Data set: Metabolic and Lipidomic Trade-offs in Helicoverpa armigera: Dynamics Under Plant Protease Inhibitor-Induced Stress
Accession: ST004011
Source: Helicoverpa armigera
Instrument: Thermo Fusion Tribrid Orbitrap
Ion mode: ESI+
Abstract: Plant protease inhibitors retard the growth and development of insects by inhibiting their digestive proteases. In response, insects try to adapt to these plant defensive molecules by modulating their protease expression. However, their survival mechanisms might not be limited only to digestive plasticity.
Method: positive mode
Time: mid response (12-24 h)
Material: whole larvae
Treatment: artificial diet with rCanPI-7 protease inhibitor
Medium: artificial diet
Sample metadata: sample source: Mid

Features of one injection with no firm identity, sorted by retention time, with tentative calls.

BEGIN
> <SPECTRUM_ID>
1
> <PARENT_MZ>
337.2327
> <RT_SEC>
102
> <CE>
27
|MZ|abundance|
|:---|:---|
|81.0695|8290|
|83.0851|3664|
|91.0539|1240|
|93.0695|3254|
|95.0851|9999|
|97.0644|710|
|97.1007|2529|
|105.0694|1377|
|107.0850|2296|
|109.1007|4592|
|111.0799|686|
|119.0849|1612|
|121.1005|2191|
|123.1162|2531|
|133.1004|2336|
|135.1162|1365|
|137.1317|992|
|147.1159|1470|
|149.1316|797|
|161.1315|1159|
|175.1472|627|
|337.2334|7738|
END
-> A weak lead: FA 18:1;O2, C18H34O4, [M+Na]+. This ion alone may not settle the call. Confidence 0.51. The spectrum may be mixed.

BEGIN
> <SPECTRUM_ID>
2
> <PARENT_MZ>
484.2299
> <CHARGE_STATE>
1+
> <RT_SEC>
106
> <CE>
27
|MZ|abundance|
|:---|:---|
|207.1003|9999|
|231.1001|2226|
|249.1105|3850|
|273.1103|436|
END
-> Tentative formulas, best first: C20H39NO10P+ (score 0.34, explains 100%); C25H35NNaO7+ (score 0.09, explains 100%).

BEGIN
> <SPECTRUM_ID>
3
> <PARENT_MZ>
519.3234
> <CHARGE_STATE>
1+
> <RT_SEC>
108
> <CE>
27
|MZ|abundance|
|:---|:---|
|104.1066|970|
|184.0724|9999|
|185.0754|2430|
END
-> Probably LPC 18:3, C26H48NO7P, as [M+H]+. The selected precursor is its M+1 isotope peak. Confidence 0.72.

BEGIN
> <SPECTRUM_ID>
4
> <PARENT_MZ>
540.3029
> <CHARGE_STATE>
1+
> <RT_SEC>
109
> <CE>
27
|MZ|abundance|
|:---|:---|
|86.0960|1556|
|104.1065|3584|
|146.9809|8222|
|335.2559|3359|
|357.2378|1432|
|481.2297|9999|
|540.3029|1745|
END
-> Mass differences fit C3H9N to 481.2297. The ion is C26H48NNaO7P+. Class: Glycerophospholipids. This scan alone may not settle the call. Confidence 0.95.

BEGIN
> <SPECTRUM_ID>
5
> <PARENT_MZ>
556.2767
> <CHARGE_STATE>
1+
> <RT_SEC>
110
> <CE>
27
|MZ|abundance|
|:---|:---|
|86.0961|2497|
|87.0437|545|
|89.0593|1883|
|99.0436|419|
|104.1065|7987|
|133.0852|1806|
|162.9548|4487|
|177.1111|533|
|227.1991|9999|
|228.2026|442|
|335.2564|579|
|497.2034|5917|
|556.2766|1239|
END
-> Mass differences fit C3H9N to 497.2034. A weak lead: LPC 18:3, C26H48NO7P, [M+K]+. This scan alone may not settle the call. Confidence 0.68.

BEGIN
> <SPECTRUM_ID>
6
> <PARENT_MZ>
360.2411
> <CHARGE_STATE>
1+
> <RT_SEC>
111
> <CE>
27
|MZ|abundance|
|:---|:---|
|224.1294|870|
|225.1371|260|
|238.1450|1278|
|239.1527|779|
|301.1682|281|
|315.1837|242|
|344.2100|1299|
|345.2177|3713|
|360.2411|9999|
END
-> Fragment formulas: 344.2100 C23H26N3+, 301.1682 C21H21N2+, 239.1527 C16H19N2+, 225.1371 C15H17N2+. [M+H]+ of C24H29N3, probably 4-{bis[4-(dimethylamino)phenyl]methyl}-N-methylaniline, CNc1ccc(C(c2ccc(N(C)C)cc2)c2ccc(N(C)C)cc2)cc1. Class: Triphenyl compounds. Confidence 0.73.
Chance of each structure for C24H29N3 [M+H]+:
- 0.73 4-{bis[4-(dimethylamino)phenyl]methyl}-N-methylaniline, CNc1ccc(C(c2ccc(N(C)C)cc2)c2ccc(N(C)C)cc2)cc1
- 0.27 other

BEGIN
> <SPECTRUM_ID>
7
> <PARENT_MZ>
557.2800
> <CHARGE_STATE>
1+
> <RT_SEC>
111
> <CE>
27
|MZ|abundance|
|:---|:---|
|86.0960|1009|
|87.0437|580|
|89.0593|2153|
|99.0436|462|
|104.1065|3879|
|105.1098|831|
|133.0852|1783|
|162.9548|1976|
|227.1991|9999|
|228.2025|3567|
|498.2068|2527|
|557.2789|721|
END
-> Low-mass fragments fit 104.1065 C5H14NO+, 89.0593 C4H9O2+, 87.0437 C4H7O2+, 86.0960 C5H12N+. The spectrum may be mixed.

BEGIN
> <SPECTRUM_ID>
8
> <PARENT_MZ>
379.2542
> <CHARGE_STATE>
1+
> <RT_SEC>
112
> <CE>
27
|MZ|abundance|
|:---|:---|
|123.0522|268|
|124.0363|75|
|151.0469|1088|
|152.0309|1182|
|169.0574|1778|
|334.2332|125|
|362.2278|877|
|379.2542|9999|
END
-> Mass differences fit NH3 to 362.2278. Tentatively Gln-C14:0, CCCCCCCCCCCCCC(=O)NC(CCC(N)=O)C(=O)O or a related isomer (C19H36N2O4, [M+Na]+). Confidence 0.56.
Chance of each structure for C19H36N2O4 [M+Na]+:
- 0.18 Gln-C14:0, CCCCCCCCCCCCCC(=O)NC(CCC(N)=O)C(=O)O
- 0.82 other

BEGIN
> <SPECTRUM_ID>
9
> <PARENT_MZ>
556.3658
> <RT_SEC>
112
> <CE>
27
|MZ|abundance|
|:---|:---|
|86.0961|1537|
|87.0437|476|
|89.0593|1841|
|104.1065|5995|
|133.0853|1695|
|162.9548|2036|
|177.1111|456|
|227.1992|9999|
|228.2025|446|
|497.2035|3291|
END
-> Likely multiply charged ion. This ion alone may not settle the call. Confidence 0.90. The spectrum may be mixed.

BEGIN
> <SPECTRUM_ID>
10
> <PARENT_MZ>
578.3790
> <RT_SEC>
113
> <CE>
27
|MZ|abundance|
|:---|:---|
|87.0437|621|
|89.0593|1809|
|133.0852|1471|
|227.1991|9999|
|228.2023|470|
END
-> Low-mass fragments fit 89.0593 C4H9O2+, 87.0437 C4H7O2+. Tentative formulas, best first: C29H57NO8P+ (score 0.18, explains 88%).

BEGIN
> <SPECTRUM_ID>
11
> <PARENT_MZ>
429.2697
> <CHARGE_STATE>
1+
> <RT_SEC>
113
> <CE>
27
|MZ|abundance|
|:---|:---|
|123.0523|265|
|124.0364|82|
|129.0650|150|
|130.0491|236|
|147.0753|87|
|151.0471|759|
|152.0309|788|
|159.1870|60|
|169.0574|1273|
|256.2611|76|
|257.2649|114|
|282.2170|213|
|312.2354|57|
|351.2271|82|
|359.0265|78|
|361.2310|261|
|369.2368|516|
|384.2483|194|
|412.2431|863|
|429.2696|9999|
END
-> Mass differences fit NH3 to 412.2431, CH3NO to 384.2483. A weak lead: FA 18:3 amide of glutamine, C23H38N2O4, [M+Na]+. This ion alone may not settle the call. Confidence 0.57.

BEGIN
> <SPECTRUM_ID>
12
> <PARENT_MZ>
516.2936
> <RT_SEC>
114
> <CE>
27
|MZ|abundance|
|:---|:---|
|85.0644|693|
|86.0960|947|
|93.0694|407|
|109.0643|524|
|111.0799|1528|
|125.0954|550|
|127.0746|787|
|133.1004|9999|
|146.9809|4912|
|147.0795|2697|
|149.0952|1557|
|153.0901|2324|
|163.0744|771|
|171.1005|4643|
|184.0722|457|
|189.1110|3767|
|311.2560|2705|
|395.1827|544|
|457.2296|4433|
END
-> Peaks explained: 311.2560 C19H35O3+, 189.1110 C9H17O4+, 171.1005 C9H15O3+, 133.1004 C10H13+. Likely formula C29H38O7 ([M+NH4]+, ion C29H42NO7+). Confidence 0.89.

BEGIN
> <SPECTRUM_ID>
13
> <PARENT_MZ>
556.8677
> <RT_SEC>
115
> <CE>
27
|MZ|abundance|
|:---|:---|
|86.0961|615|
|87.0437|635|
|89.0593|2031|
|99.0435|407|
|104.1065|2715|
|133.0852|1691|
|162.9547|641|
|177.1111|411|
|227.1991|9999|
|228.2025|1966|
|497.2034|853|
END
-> Low-mass fragments fit 104.1065 C5H14NO+, 89.0593 C4H9O2+, 87.0437 C4H7O2+, 86.0961 C5H12N+. The spectrum may be mixed.

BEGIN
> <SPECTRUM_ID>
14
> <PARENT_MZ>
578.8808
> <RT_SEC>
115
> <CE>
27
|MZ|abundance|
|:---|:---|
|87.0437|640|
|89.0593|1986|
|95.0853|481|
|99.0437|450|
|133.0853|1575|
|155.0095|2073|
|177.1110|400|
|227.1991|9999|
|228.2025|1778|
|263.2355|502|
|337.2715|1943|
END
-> Low-mass fragments fit 89.0593 C4H9O2+, 87.0437 C4H7O2+. The spectrum may be mixed.

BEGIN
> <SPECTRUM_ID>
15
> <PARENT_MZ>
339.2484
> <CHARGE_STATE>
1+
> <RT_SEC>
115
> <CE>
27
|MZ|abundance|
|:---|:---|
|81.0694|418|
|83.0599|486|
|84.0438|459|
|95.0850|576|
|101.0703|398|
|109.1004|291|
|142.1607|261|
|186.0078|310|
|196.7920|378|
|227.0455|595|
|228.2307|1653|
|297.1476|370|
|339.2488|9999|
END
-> Low-mass fragments fit 101.0703 C4H9N2O+, 95.0850 C7H11+, 84.0438 C4H6NO+, 83.0599 C4H7N2+, 81.0694 C6H9+.

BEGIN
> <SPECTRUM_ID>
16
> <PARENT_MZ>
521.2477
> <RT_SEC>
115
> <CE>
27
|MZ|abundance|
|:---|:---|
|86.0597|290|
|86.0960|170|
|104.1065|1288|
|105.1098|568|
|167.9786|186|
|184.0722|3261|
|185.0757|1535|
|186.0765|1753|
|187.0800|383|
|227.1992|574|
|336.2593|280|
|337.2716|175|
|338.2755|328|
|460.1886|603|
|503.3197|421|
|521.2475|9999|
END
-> Low-mass fragments fit 104.1065 C5H14NO+, 86.0960 C5H12N+, 86.0597 C4H8NO+. The spectrum may be mixed.

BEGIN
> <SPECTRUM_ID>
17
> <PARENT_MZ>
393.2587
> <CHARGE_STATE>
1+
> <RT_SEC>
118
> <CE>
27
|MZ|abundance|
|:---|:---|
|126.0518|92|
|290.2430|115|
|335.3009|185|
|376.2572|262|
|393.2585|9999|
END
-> Tentative composition C21H38NaO5+. This ion alone may not settle the call. Confidence 0.53.

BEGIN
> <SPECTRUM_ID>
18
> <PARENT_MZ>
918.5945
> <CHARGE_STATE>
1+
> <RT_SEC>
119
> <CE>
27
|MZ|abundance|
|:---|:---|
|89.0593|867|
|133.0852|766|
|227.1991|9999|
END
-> Peaks explained: 227.1991 C14H27O2+, 133.0852 C6H13O3+, 89.0593 C4H9O2+. Tentative composition C44H88NO18+. Confidence 0.61.

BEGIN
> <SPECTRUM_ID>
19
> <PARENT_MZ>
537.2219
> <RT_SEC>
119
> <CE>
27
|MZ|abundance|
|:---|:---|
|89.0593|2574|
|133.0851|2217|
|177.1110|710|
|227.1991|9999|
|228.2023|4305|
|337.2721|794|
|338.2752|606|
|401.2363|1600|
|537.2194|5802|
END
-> Likely formula C29H38O7 ([M+K]+, ion C29H38KO7+). This ion alone may not settle the call. Confidence 0.81.

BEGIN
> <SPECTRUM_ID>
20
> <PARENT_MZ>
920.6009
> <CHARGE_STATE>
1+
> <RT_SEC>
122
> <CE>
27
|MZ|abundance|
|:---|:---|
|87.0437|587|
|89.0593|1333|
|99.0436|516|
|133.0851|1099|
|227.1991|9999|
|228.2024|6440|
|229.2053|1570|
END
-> Low-mass fragments fit 89.0593 C4H9O2+, 87.0437 C4H7O2+.

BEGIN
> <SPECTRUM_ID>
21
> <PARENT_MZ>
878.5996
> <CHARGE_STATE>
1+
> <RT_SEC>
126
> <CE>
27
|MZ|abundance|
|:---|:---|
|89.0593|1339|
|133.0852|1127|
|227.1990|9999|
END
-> Assigned ions: 227.1990 C14H27O2+, 89.0593 C4H9O2+. Likely CCCCCCCCCCCC(=O)OCCOCCOCCOCCOCCOCCOCCOCCOCCOCCOCCOCCOCCOCCOCCO or a close isomer (C42H84O17, [M+NH4]+). Class: Fatty Acyls. Confidence 0.76.
Chance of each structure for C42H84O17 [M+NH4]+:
- 0.76 CCCCCCCCCCCC(=O)OCCOCCOCCOCCOCCOCCOCCOCCOCCOCCOCCOCCOCCOCCOCCO
- 0.24 other

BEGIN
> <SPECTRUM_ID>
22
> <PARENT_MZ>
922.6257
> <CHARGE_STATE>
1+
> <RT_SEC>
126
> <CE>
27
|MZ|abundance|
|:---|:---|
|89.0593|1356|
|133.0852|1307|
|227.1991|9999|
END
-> Fragments: 227.1991 C14H27O2+, 89.0593 C4H9O2+. Tentatively CCCCCCCCCCCC(=O)OCCOCCOCCOCCOCCOCCOCCOCCOCCOCCOCCOCCOCCOCCOCCOCCO or a related isomer (C44H88O18, [M+NH4]+). Class: Fatty Acyls. Confidence 0.53.
Chance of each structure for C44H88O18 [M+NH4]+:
- 0.53 CCCCCCCCCCCC(=O)OCCOCCOCCOCCOCCOCCOCCOCCOCCOCCOCCOCCOCCOCCOCCOCCO
- 0.47 other
